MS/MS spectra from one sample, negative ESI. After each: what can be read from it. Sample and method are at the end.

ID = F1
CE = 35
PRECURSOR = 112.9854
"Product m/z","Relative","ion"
"84.9903","4",""
"77.0874","2",""
"76.9262","2",""
"69.0341","2",""
"68.9955","100","CF3-"
Interpretation: [M-H]- of C2HF3O2, probably Trifluoroacetic acid, O=C(O)C(F)(F)F. Likely class: Carboxylic acids and derivatives. Estimated probability 0.81. Eluted at 13.2 min.
Candidates for C2HF3O2 [M-H]-, with the chance of each: Trifluoroacetic acid, O=C(O)C(F)(F)F (81%); other (19%)

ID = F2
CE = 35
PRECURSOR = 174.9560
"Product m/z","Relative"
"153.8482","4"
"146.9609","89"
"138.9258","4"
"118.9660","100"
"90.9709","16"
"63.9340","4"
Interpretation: Likely calcium adduct ion: CaC3H3O6-. Estimated probability 0.89. Eluted at 13.2 min.

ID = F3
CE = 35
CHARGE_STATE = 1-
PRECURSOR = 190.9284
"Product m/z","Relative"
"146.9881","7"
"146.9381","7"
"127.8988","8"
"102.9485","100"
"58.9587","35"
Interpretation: Likely inorganic or metal-containing ion. Estimated probability 0.80. Eluted at 13.2 min.

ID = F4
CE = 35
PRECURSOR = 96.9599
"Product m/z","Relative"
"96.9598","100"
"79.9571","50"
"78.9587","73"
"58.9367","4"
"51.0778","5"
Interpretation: Likely inorganic or metal-containing ion. Estimated probability 0.80. Eluted at 13.2 min.

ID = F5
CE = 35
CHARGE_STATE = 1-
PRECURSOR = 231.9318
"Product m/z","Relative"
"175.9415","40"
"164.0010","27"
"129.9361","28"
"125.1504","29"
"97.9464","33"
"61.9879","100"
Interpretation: Likely inorganic or metal-containing ion. Estimated probability 0.80. Eluted at 13.2 min.

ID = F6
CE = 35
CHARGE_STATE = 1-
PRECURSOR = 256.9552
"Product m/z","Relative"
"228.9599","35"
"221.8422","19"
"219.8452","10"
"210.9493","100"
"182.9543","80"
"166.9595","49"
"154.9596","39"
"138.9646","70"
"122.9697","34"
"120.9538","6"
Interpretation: Likely inorganic or metal-containing ion. Estimated probability 0.80. Eluted at 13.2 min.

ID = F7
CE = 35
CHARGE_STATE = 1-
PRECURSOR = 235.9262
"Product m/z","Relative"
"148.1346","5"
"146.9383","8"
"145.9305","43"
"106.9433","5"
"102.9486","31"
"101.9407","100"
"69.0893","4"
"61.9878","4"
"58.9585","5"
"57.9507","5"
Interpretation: Likely inorganic or metal-containing ion. Estimated probability 0.80. Eluted at 13.2 min.

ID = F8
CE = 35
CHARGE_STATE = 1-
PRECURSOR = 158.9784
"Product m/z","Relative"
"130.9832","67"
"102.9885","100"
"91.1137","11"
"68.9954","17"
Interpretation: Likely magnesium adduct ion: MgC3H3O6-. This scan alone may not settle the call. Estimated probability 0.84. Eluted at 13.2 min.

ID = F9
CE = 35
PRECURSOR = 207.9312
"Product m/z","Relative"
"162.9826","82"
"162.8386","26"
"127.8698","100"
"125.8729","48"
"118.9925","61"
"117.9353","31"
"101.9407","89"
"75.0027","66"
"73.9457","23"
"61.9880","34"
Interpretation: Likely inorganic or metal-containing ion. Estimated probability 0.80. Eluted at 13.2 min.

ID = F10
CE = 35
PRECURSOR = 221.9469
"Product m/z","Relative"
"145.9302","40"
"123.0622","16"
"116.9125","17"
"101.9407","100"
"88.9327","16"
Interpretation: Likely inorganic or metal-containing ion. Estimated probability 0.65. Eluted at 13.2 min.

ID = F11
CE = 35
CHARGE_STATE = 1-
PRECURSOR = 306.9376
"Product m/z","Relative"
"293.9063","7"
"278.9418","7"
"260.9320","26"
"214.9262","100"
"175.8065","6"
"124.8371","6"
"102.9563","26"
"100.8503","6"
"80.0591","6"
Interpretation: Likely inorganic or metal-containing ion. Estimated probability 0.80. Eluted at 13.2 min.

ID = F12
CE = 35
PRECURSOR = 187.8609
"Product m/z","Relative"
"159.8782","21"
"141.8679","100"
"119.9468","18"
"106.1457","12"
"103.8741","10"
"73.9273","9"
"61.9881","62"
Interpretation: Likely inorganic or metal-containing ion. This scan alone may not settle the call. Estimated probability 0.78. Eluted at 13.2 min.

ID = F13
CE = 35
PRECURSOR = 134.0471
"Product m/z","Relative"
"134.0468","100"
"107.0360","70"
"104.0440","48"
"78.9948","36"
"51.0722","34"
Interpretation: Tentative composition C5H4N5-. Eluted at 13.2 min.

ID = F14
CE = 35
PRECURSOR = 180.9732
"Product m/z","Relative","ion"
"166.1060","10",""
"136.9833","50","C2HF3NaO2-"
"112.9853","100","C2F3O2-"
"96.0134","10",""
"92.9935","72",""
"92.9197","24",""
"90.9767","10",""
"58.9618","10",""
Interpretation: [M-H+HCOONa]- of C2HF3O2, probably Trifluoroacetic acid, O=C(O)C(F)(F)F. Another ion of the same compound would help confirm this. Estimated probability 0.72. Eluted at 13.2 min.

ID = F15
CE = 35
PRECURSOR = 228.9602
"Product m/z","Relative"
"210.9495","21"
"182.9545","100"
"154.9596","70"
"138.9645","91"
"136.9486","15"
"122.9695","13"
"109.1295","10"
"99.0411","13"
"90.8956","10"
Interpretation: Likely inorganic or metal-containing ion. Estimated probability 0.80. Eluted at 13.2 min.

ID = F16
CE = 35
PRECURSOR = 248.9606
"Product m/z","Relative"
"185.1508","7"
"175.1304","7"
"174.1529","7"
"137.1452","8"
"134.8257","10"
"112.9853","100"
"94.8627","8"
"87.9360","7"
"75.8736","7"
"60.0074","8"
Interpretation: Likely inorganic or metal-containing ion. Estimated probability 0.65. Eluted at 13.2 min.

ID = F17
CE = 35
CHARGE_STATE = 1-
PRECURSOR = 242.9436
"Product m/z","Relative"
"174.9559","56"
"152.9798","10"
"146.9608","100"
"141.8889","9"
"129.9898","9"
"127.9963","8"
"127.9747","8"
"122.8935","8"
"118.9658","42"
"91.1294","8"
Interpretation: Likely inorganic or metal-containing ion. This scan alone may not settle the call. Estimated probability 0.78. Eluted at 13.2 min.

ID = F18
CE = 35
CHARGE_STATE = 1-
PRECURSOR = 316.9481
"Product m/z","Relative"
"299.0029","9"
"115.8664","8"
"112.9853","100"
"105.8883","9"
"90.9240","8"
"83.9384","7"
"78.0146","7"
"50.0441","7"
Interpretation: Likely inorganic or metal-containing ion. Estimated probability 0.65. Eluted at 13.2 min.

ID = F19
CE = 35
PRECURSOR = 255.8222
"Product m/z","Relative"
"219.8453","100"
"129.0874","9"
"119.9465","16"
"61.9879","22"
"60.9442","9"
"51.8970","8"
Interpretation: Likely inorganic or metal-containing ion. This scan alone may not settle the call. Estimated probability 0.78. Eluted at 13.2 min.

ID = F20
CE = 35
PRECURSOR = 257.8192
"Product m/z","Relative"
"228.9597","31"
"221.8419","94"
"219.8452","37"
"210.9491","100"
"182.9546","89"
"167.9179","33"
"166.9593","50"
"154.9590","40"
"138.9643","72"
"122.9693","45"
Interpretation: Likely inorganic or metal-containing ion. Estimated probability 0.80. Eluted at 13.3 min.

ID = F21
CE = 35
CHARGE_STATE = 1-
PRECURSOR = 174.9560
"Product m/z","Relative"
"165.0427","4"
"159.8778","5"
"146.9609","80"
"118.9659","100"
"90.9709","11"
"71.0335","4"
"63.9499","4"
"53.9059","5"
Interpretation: Likely calcium adduct ion: CaC3H3O6-. Estimated probability 0.89. Eluted at 13.3 min.

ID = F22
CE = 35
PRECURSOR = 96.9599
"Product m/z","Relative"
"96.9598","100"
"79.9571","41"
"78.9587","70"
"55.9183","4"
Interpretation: Likely inorganic or metal-containing ion. This scan alone may not settle the call. Estimated probability 0.78. Eluted at 13.3 min.

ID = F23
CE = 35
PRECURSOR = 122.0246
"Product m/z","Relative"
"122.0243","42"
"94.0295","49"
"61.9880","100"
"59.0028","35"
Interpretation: Composition C6H4NO2-; not identified further. This scan alone may not settle the call. Much of the strong signal is not assigned to this ion. Eluted at 13.3 min.

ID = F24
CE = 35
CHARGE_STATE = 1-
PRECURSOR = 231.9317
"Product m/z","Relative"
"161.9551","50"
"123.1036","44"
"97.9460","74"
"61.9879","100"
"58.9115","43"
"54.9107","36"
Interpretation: Likely inorganic or metal-containing ion. Estimated probability 0.65. Eluted at 13.3 min.

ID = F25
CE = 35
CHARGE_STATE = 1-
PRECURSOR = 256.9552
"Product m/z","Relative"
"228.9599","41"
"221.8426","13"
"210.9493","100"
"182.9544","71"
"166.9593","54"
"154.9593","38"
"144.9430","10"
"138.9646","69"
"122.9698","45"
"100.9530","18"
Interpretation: Likely inorganic or metal-containing ion. Estimated probability 0.80. Eluted at 13.3 min.

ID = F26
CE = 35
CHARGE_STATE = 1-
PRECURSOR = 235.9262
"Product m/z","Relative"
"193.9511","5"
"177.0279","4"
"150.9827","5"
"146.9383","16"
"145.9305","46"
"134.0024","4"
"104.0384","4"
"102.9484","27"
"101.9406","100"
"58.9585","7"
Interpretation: Likely inorganic or metal-containing ion. Estimated probability 0.80. Eluted at 13.3 min.

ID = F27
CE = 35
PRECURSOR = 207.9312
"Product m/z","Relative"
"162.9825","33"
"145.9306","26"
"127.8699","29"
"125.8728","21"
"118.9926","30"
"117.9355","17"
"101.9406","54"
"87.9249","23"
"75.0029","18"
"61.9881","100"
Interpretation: Likely inorganic or metal-containing ion. Estimated probability 0.80. The spectrum may be mixed. Eluted at 13.3 min.

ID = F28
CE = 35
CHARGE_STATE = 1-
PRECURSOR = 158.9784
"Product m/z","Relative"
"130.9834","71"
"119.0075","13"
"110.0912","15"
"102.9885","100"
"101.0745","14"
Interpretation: Likely magnesium adduct ion: MgC3H3O6-. This scan alone may not settle the call. Estimated probability 0.84. Eluted at 13.3 min.

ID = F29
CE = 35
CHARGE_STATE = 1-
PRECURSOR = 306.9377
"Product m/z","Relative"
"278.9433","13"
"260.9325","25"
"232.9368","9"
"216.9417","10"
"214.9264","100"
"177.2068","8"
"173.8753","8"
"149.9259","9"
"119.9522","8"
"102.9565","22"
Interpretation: Likely inorganic or metal-containing ion. Estimated probability 0.80. Eluted at 13.3 min.

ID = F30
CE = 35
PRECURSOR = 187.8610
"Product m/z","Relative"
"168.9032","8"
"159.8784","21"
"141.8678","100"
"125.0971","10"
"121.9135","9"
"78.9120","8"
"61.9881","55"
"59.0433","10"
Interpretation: Likely inorganic or metal-containing ion. Estimated probability 0.80. Eluted at 13.3 min.

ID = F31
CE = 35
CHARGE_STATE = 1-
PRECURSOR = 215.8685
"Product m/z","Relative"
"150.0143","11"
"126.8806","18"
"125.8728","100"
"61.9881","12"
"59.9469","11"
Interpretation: Likely inorganic or metal-containing ion. Estimated probability 0.65. Eluted at 13.3 min.

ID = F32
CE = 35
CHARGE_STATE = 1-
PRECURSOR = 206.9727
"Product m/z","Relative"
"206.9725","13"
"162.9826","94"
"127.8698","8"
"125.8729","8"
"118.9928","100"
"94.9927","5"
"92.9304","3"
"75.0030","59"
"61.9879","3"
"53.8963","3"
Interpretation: Likely inorganic or metal-containing ion. This scan alone may not settle the call. Estimated probability 0.78. Eluted at 13.3 min.

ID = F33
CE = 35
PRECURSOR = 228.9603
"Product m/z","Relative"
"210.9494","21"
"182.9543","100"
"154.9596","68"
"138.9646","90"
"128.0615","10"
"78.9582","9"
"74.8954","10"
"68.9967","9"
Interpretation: Likely inorganic or metal-containing ion. Estimated probability 0.80. Eluted at 13.3 min.

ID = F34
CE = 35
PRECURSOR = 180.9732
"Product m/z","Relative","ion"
"136.9835","52","C2HF3NaO2-"
"112.9854","100","C2F3O2-"
"92.9935","77",""
"92.9195","20",""
"69.0122","12",""
"51.9086","10",""
Interpretation: [M-H+HCOONa]- of C2HF3O2, probably Trifluoroacetic acid, O=C(O)C(F)(F)F. Another ion of the same compound would help confirm this. Estimated probability 0.71. Eluted at 13.3 min.

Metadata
Sample origin: Vibrio cholerae
Acquired on: Thermo Fusion Orbitrap
Method: rp neg
Material: bacterial cells
Strain: N16961 background
This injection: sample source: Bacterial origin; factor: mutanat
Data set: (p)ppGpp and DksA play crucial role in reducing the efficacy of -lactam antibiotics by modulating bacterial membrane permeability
